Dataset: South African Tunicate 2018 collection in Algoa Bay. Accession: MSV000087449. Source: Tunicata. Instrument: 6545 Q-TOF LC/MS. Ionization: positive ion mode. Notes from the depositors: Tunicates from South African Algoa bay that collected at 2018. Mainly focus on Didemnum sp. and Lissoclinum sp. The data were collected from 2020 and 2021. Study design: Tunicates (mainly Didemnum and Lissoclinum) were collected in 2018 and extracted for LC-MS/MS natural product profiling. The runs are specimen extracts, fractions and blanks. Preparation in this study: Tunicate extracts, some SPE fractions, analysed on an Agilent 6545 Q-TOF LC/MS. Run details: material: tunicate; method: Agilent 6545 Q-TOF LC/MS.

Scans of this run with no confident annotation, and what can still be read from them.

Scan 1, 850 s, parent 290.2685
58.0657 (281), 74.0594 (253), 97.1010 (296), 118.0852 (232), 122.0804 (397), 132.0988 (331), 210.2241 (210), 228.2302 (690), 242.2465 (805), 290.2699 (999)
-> Ion C16H36NO3+, likely [M+H]+ of C16H35NO3; structure open.
Assigned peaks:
- m/z 58.0657 C3H8N+
- m/z 74.0594 C3H8NO+
- m/z 97.1010 C7H13+ loss of C9H23NO3
- m/z 122.0804 C4H12NO3+ loss of C12H24
- m/z 242.2465 C15H32NO+ loss of CH4O2
- m/z 290.2699 precursor

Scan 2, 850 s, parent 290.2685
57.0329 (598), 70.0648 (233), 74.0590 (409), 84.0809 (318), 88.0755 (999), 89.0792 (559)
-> Ion formula probably C16H36NO3+.
Assigned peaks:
- m/z 57.0329 C3H5O+
- m/z 70.0648 C4H8N+
- m/z 74.0590 C3H8NO+
- m/z 84.0809 C5H10N+
- m/z 88.0755 C4H10NO+
Structure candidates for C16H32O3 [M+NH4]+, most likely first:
- 0.28 16-hydroxypalmitic acid, O=C(O)CCCCCCCCCCCCCCCO
- 0.72 none of these

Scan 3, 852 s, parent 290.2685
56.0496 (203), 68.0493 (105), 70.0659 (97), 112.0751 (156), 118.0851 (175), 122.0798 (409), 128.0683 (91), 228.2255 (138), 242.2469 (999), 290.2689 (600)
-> Ion C16H36NO3+, likely [M+H]+ of C16H35NO3; structure open.
Assigned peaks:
- m/z 56.0496 C3H6N+
- m/z 68.0493 C4H6N+
- m/z 70.0659 C4H8N+
- m/z 112.0751 C6H10NO+ loss of C10H26O2
- m/z 242.2469 C15H32NO+ loss of CH4O2
- m/z 290.2689 precursor
Structure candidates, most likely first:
- 0.11 16-hydroxypalmitic acid, O=C(O)CCCCCCCCCCCCCCCO as [M+NH4]+
- 0.04 N,N-bis(2-hydroxyethyl)dodecan-1-amine oxide, CCCCCCCCCCCC[N+]([O-])(CCO)CCO as [M+H]+
- 0.85 none of these

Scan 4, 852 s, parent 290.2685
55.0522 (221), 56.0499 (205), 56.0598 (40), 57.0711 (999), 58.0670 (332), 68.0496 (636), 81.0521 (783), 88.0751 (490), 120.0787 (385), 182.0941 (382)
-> Ion formula probably C16H36NO3+.

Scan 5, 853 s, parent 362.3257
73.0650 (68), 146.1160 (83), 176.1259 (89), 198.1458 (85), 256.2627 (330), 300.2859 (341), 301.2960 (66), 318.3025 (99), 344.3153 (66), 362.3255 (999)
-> The ion is C20H44NO4+. A better scan would help confirm this.

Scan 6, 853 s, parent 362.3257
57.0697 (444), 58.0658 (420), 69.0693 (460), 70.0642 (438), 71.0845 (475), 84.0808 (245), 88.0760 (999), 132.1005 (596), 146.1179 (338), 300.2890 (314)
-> Ion formula probably C20H44NO4+.
Assigned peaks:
- m/z 57.0697 C4H9+
- m/z 58.0658 C3H8N+
- m/z 69.0693 C5H9+
- m/z 70.0642 C4H8N+
- m/z 71.0845 C5H11+
- m/z 84.0808 C5H10N+
- m/z 88.0760 C4H10NO+
- m/z 146.1179 C7H16NO2+
- m/z 300.2890 C18H38NO2+ loss of C2H6O2
Structure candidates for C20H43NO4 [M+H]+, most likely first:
- 0.37 CCCCCCCCCCCCN(CCOCCO)CCOCCO
- 0.63 none of these

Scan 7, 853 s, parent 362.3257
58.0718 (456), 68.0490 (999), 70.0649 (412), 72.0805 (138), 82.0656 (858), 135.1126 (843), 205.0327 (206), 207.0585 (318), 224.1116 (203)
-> The ion is C20H44NO4+. A better scan would help confirm this.
Assigned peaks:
- m/z 68.0490 C4H6N+
- m/z 70.0649 C4H8N+
- m/z 72.0805 C4H10N+
- m/z 82.0656 C5H8N+
Structure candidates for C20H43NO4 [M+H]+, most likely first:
- 0.31 CCCCCCCCCCCCN(CCOCCO)CCOCCO
- 0.69 none of these

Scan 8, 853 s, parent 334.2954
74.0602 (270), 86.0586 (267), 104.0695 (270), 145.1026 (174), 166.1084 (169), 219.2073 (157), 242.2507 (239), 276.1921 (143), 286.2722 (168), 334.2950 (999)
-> Ion formula probably C18H40NO4+.

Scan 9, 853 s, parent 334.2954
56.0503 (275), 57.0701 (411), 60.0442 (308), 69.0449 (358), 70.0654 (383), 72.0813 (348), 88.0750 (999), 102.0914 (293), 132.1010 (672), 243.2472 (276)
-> Ion formula probably C18H40NO4+.
Assigned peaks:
- m/z 56.0503 C3H6N+
- m/z 57.0701 C4H9+
- m/z 60.0442 C2H6NO+
- m/z 70.0654 C4H8N+
- m/z 72.0813 C4H10N+
- m/z 88.0750 C4H10NO+
- m/z 102.0914 C5H12NO+
- m/z 132.1010 C6H14NO2+
Structure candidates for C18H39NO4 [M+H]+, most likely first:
- 0.14 2-[2-[decyl-[2-(2-hydroxyethoxy)ethyl]amino]ethoxy]ethanol, CCCCCCCCCCN(CCOCCO)CCOCCO
- 0.86 none of these

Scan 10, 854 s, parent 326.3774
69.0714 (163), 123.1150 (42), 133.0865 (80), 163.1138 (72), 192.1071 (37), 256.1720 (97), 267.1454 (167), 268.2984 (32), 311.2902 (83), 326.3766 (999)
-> The ion is C22H48N+. A better scan would help confirm this.

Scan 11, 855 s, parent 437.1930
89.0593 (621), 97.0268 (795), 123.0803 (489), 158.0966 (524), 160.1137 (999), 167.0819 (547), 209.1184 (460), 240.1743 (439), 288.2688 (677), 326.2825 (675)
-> Ion formula probably C24H30NaO6+. A better scan would help confirm this. Some main peaks are unassigned, so the spectrum may be mixed.

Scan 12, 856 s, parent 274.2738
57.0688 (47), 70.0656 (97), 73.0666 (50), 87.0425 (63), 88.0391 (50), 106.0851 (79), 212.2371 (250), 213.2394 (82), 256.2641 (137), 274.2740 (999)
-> Ion C16H36NO2+, likely [M+H]+ of C16H35NO2; structure open.

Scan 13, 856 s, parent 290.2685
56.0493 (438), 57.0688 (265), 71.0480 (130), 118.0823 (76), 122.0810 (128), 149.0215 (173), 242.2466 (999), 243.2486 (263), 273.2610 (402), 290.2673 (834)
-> Ion formula probably C16H36NO3+.
Assigned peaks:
- m/z 56.0493 C3H6N+
- m/z 122.0810 C4H12NO3+ loss of C12H24
- m/z 242.2466 C15H32NO+ loss of CH4O2
- m/z 290.2673 precursor

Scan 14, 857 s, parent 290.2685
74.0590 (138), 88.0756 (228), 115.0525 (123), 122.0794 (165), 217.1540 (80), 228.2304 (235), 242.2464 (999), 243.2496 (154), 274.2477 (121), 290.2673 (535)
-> Ion C16H36NO3+, likely [M+H]+ of C16H35NO3; structure open. A better scan would help confirm this.
Assigned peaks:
- m/z 74.0590 C3H8NO+
- m/z 88.0756 C4H10NO+
- m/z 242.2464 C15H32NO+ loss of CH4O2
- m/z 290.2673 precursor
Structure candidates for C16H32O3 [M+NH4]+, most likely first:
- 0.14 16-hydroxypalmitic acid, O=C(O)CCCCCCCCCCCCCCCO
- 0.03 hexadecaneperoxoic acid, CCCCCCCCCCCCCCCC(=O)OO
- 0.83 none of these

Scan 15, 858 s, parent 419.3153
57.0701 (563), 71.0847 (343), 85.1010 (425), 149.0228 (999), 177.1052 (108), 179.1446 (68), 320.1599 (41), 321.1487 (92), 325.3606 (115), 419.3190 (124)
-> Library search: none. Candidate ion formulas, none certain: C26H43O4+, score 0.82. If right, neutral C26H42O4, [M+H]+. Assuming C26H43O4+: peaks explained: 149.0228 C8H5O3+, 85.1010 C6H13+, 71.0847 C5H11+, 57.0701 C4H9+.

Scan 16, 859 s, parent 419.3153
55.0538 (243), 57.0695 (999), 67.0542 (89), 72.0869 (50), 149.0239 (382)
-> Ion C26H43O4+, likely [M+H]+ of C26H42O4; structure open.
Assigned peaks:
- m/z 55.0538 C4H7+
- m/z 57.0695 C4H9+
- m/z 67.0542 C5H7+
- m/z 149.0239 C8H5O3+
Structure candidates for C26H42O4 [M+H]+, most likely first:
- 0.25 Diisononyl phthalate, CC(C)CCCCCCOC(=O)c1ccccc1C(=O)OCCCCCCC(C)C
- 0.09 CC(C)CCCCCCCCOC(=O)c1ccccc1C(=O)OCCCCC(C)C
- 0.07 CC(C)CCCCCCCOC(=O)c1ccccc1C(=O)OCCCCCC(C)C
- 0.05 Bis(3,5,5-trimethylhexyl) phthalate, CC(CCOC(=O)c1ccccc1C(=O)OCCC(C)CC(C)(C)C)CC(C)(C)C
- 0.04 Octyl decyl phthalate, CCCCCCCCCCOC(=O)c1ccccc1C(=O)OCCCCCCCC
- 0.50 none of these

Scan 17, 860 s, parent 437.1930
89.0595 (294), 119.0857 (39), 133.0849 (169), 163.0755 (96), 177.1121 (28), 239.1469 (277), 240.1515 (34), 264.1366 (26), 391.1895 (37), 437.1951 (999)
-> Ion formula probably C24H30NaO6+. A better scan would help confirm this.
Assigned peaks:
- m/z 119.0857 C9H11+
- m/z 163.0755 C10H11O2+
- m/z 391.1895 C23H28NaO4+ loss of CH2O2
- m/z 437.1951 precursor

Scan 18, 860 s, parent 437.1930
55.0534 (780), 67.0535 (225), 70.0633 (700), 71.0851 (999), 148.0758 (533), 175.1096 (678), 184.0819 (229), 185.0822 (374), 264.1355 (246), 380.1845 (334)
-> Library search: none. Formula: undetermined. Fragments with one fitting formula: 71.0851 C5H11+, 67.0535 C5H7+, 55.0534 C4H7+.

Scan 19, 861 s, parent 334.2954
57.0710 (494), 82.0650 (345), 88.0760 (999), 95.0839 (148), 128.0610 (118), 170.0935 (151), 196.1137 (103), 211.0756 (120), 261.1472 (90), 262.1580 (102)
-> Ion formula probably C18H40NO4+.
Assigned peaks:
- m/z 82.0650 C5H8N+
- m/z 88.0760 C4H10NO+

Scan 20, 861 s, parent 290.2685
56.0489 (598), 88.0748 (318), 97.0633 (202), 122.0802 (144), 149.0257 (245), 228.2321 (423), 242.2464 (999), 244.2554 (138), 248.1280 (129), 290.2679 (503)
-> Ion C16H36NO3+, likely [M+H]+ of C16H35NO3; structure open.
Assigned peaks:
- m/z 56.0489 C3H6N+
- m/z 88.0748 C4H10NO+
- m/z 122.0802 C4H12NO3+ loss of C12H24
- m/z 228.2321 C14H30NO+ loss of C2H6O2
- m/z 242.2464 C15H32NO+ loss of CH4O2
- m/z 290.2679 precursor
Structure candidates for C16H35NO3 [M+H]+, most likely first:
- 0.34 N,N-bis(2-hydroxyethyl)dodecan-1-amine oxide, CCCCCCCCCCCC[N+]([O-])(CCO)CCO
- 0.66 none of these

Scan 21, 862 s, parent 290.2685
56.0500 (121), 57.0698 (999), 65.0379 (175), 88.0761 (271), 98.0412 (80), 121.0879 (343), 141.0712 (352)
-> Ion formula probably C16H36NO3+.
Assigned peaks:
- m/z 56.0500 C3H6N+
- m/z 57.0698 C4H9+
- m/z 65.0379 C5H5+
- m/z 88.0761 C4H10NO+

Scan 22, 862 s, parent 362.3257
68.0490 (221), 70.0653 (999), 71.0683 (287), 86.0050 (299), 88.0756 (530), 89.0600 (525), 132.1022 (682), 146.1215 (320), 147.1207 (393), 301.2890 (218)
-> Ion formula probably C20H44NO4+.
Assigned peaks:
- m/z 68.0490 C4H6N+
- m/z 70.0653 C4H8N+
- m/z 88.0756 C4H10NO+
- m/z 132.1022 C6H14NO2+
Structure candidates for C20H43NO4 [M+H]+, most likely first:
- 0.17 CCCCCCCCCCCCN(CCOCCO)CCOCCO
- 0.03 N-(1,1-dipropoxybutyl)-1,1-dipropoxybutan-1-amine, CCCOC(CCC)(NC(CCC)(OCCC)OCCC)OCCC
- 0.80 none of these

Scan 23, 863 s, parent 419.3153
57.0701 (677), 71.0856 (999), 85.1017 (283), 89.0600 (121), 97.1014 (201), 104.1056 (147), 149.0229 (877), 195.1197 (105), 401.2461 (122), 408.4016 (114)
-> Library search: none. Formula: undetermined. Fragments with one fitting formula: 97.1014 C7H13+, 89.0600 C4H9O2+, 85.1017 C6H13+, 71.0856 C5H11+, 57.0701 C4H9+.

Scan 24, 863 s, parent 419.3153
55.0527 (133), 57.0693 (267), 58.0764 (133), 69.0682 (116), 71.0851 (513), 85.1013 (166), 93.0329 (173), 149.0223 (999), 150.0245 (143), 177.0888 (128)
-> Ion C26H43O4+, likely [M+H]+ of C26H42O4; structure open. A better scan would help confirm this.
Assigned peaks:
- m/z 57.0693 C4H9+
- m/z 71.0851 C5H11+
- m/z 85.1013 C6H13+
- m/z 93.0329 C6H5O+
- m/z 149.0223 C8H5O3+

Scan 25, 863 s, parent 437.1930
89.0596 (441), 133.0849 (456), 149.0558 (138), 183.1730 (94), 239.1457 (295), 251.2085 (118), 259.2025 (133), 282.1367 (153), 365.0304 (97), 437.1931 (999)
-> Ion formula probably C24H30NaO6+. A better scan would help confirm this.
Structure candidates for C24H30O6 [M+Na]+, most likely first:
- 0.24 Eplerenone, COC(=O)C1CC2=CC(=O)CCC2(C)C23OC2CC2(C)C(CCC24CCC(=O)O4)C13
- 0.76 none of these

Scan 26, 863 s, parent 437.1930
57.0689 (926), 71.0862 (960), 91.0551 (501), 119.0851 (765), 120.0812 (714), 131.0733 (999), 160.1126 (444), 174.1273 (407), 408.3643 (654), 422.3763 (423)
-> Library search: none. Formula: undetermined. Fragments with one fitting formula: 174.1273 C12H16N+, 160.1126 C11H14N+, 120.0812 C8H10N+, 119.0851 C9H11+, 71.0862 C5H11+.

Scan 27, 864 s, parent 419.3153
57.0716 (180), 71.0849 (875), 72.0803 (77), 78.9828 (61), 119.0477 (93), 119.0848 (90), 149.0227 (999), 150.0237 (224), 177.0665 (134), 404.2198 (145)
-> Ion C26H43O4+, likely [M+H]+ of C26H42O4; structure open. Likely class: Benzene and substituted derivatives. A better scan would help confirm this.
Assigned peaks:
- m/z 71.0849 C5H11+
- m/z 119.0848 C9H11+
- m/z 149.0227 C8H5O3+

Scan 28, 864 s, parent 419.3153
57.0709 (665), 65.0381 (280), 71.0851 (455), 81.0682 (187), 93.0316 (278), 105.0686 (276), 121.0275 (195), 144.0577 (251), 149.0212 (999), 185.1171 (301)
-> The ion is C26H43O4+. A better scan would help confirm this.

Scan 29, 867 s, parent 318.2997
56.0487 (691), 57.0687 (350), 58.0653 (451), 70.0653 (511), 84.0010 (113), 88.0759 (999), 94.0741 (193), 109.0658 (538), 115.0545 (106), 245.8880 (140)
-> Ion C18H40NO3+, likely [M+H]+ of C18H39NO3; structure open.
Assigned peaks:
- m/z 56.0487 C3H6N+
- m/z 58.0653 C3H8N+
- m/z 70.0653 C4H8N+
- m/z 88.0759 C4H10NO+

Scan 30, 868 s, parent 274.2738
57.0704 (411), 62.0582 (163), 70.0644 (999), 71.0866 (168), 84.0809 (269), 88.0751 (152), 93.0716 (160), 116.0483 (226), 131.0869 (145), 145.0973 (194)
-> Tentatively Lauryldiethanolamine, CCCCCCCCCCCCN(CCO)CCO or a related isomer (C16H35NO2, [M+H]+). A better scan would help confirm this.
Assigned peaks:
- m/z 57.0704 C4H9+
- m/z 70.0644 C4H8N+
- m/z 84.0809 C5H10N+ loss of C11H26O2
- m/z 88.0751 C4H10NO+ loss of C12H26O
Structure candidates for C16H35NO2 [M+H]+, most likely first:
- 0.52 Lauryldiethanolamine, CCCCCCCCCCCCN(CCO)CCO
- 0.48 none of these

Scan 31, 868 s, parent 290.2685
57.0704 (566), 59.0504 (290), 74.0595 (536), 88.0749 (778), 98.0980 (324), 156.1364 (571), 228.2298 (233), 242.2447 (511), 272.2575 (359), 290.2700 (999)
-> Ion formula probably C16H36NO3+.
Assigned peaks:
- m/z 57.0704 C4H9+
- m/z 74.0595 C3H8NO+
- m/z 88.0749 C4H10NO+
- m/z 272.2575 C16H34NO2+ loss of H2O
- m/z 290.2700 precursor

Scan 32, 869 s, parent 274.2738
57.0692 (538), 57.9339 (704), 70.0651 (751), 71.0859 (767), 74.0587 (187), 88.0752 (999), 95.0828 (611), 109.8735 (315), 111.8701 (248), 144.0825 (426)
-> Ion C16H36NO2+, likely [M+H]+ of C16H35NO2; structure open.
Assigned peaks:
- m/z 57.0692 C4H9+
- m/z 70.0651 C4H8N+
- m/z 71.0859 C5H11+
- m/z 88.0752 C4H10NO+ loss of C12H26O
Structure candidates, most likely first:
- 0.17 Lauryldiethanolamine, CCCCCCCCCCCCN(CCO)CCO as [M+H]+
- 0.08 Palmitic acid, CCCCCCCCCCCCCCCC(=O)O as [M+NH4]+
- 0.75 none of these

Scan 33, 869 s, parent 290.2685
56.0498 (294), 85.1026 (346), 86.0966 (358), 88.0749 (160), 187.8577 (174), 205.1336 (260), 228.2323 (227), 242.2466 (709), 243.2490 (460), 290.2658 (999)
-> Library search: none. Formula: undetermined. Fragments with one fitting formula: 88.0749 C4H10NO+, 86.0966 C5H12N+, 56.0498 C3H6N+.

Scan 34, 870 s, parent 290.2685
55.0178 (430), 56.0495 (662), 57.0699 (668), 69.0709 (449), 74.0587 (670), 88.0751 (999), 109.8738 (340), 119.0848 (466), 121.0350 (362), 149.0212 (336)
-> Ion C16H36NO3+, likely [M+H]+ of C16H35NO3; structure open.
Assigned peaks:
- m/z 55.0178 C3H3O+
- m/z 56.0495 C3H6N+
- m/z 57.0699 C4H9+
- m/z 88.0751 C4H10NO+
- m/z 119.0848 C9H11+ loss of C7H25NO3
Structure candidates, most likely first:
- 0.11 hydroxyhexadecanoate, CCCCCCCCCCCCCCC(O)C(=O)O as [M+NH4]+
- 0.04 1-[bis(2-hydroxyethyl)amino]dodecan-2-ol, CCCCCCCCCCC(O)CN(CCO)CCO as [M+H]+
- 0.85 none of these
